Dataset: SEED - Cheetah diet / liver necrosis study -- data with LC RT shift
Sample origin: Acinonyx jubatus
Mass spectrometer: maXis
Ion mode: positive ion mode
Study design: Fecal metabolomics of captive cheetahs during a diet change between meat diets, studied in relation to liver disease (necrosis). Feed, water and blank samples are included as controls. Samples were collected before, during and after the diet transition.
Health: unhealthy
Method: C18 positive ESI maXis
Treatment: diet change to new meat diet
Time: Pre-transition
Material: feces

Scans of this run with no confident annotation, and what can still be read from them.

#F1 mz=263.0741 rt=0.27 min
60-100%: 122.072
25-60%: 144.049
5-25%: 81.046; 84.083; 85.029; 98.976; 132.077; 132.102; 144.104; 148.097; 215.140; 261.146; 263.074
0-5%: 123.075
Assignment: By mass alone: 85.029 C4H5O2+, 81.046 C4H5N2+. No confident formula. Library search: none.

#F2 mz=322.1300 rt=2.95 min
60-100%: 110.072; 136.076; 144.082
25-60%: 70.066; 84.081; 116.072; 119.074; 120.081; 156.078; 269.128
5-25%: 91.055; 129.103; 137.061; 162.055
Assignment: By mass alone: 144.082 C10H10N+, 120.081 C8H10N+, 116.072 C5H10NO2+, 91.055 C7H7+, 84.081 C5H10N+, 70.066 C4H8N+. No confident formula. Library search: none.

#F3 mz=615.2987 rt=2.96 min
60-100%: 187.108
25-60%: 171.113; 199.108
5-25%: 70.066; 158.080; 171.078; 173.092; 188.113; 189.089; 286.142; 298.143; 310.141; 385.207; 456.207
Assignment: By mass alone: 70.066 C4H8N+. No confident formula. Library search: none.
